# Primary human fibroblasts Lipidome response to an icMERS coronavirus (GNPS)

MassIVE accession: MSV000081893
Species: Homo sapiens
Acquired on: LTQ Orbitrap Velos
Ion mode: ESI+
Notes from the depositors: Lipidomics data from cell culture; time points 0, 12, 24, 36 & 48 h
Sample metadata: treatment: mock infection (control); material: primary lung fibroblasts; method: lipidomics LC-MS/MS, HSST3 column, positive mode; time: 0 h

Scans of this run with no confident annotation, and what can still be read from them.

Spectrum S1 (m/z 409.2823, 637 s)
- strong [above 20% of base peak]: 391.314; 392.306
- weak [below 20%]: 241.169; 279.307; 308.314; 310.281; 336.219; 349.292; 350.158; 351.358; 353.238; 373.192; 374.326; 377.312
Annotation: Tentative composition C21H37N4O4+. Another ion of the same compound would help confirm this. Some main peaks are unassigned, so the spectrum may be mixed.

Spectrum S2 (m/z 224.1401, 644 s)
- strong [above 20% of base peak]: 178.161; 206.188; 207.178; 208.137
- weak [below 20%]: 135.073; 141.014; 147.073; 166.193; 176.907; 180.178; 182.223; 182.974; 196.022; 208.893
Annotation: Tentative composition C11H18N3O2+. A better scan would help confirm this. Some main peaks are unassigned, so the spectrum may be mixed.

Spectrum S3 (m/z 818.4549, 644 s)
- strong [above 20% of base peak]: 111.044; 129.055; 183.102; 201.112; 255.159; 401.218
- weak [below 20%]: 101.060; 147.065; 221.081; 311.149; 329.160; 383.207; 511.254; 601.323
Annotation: [M+NH4]+ of C40H64O16; best candidate, uncertain: O=C1CCCCC(=O)OCCCCOC(=O)CCCCC(=O)OCCCCOC(=O)CCCCC(=O)OCCCCOC(=O)CCCCC(=O)OCCCCO1. Confidence 0.61.
Fragment ions: 101.060 C5H9O2+; 111.044 C6H7O2+; 129.055 C6H9O3+; 147.065 C6H11O4+; 183.102 C10H15O3+; 201.112 C10H17O4+; 255.159 C14H23O4+; 311.149 C16H23O6+; 329.160 C16H25O7+; 383.207 C20H31O7+; 401.218 C20H33O8+
Ranked candidates for C40H64O16 [M+NH4]+: O=C1CCCCC(=O)OCCCCOC(=O)CCCCC(=O)OCCCCOC(=O)CCCCC(=O)OCCCCOC(=O)CCCCC(=O)OCCCCO1, p=0.61; other, p=0.39

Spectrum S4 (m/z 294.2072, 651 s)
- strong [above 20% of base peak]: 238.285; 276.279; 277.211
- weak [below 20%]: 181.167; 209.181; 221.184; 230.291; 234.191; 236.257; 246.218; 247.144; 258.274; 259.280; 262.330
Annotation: Tentative composition C17H28NO3+. A better scan would help confirm this. Some main peaks are unassigned, so the spectrum may be mixed.

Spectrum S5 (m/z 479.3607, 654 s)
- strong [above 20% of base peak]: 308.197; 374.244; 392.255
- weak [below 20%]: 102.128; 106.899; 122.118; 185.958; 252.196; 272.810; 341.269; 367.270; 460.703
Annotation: Low-mass fragments fit 102.128 C6H16N+. Ranked ion formulas (unconfirmed): C26H47N4O4+ 0.11. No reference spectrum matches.

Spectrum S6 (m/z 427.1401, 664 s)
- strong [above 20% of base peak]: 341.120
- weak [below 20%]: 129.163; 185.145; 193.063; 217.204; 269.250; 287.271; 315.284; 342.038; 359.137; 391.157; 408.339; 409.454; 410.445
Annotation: Tentative composition C23H23O8+. A better scan would help confirm this.

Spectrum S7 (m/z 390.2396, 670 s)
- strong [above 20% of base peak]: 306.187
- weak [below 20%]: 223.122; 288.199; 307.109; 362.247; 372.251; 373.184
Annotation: Tentative composition C21H32N3O4+. A better scan would help confirm this.

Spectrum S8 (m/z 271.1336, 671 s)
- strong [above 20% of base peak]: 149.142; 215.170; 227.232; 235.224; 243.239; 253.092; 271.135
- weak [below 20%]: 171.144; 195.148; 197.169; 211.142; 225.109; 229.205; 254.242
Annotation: Composition C17H19O3+; not identified further. A better scan would help confirm this. Some main peaks are unassigned, so the spectrum may be mixed.

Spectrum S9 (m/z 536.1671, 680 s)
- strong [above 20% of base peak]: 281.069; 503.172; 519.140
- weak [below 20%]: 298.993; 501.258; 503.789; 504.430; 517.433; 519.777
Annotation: Likely siloxane background ion. A better scan would help confirm this. Confidence 0.93.

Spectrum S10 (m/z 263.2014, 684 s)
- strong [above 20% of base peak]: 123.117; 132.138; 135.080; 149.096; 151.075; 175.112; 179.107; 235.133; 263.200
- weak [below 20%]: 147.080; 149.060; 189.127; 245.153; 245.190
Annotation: Composition C17H27O2+; not identified further. Confidence 0.99.
Fragment ions: 123.117 C9H15+; 135.080 C9H11O+; 147.080 C10H11O+; 149.060 C9H9O2+; 149.096 C10H13O+; 151.075 C9H11O2+; 175.112 C12H15O+ (loss of C5H12O); 179.107 C11H15O2+ (loss of C6H12); 189.127 C13H17O+ (loss of C4H10O); 245.190 C17H25O+ (loss of H2O); 263.200 C17H27O2+ (precursor)

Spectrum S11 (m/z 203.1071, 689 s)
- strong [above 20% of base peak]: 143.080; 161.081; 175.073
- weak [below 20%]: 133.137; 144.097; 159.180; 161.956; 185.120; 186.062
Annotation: Composition C13H15O2+; not identified further. A better scan would help confirm this. Some main peaks are unassigned, so the spectrum may be mixed.

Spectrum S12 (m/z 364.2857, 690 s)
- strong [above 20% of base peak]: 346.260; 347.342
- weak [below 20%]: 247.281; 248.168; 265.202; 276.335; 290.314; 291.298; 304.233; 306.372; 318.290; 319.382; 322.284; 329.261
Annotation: Tentative composition C22H38NO3+. Some main peaks are unassigned, so the spectrum may be mixed.

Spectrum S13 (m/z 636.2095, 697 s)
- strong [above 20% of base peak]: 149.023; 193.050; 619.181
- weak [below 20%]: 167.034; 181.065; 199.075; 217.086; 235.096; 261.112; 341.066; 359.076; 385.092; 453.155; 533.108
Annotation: C33H34NO12+; most likely C33H30O12 as [M+NH4]+. No structure assigned. Confidence 0.87.
Fragment ions: 149.023 C8H5O3+; 193.050 C10H9O4+; 199.075 C13H11O2+; 217.086 C13H13O3+; 235.096 C13H15O4+; 261.112 C15H17O4+; 341.066 C18H13O7+; 359.076 C18H15O8+; 385.092 C20H17O8+; 533.108 C28H21O11+; 619.181 C33H31O12+ (loss of NH3)

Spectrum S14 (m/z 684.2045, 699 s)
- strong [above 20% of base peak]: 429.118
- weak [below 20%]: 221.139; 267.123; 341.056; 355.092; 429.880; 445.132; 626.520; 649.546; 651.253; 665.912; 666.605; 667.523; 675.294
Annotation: Likely siloxane background ion. A better scan would help confirm this. Confidence 0.93.

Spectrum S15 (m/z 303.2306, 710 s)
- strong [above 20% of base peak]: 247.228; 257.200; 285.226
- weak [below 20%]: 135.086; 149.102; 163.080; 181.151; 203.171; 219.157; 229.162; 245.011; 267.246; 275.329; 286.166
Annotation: Tentative composition C18H32NaO2+. Another ion of the same compound would help confirm this. Some main peaks are unassigned, so the spectrum may be mixed.
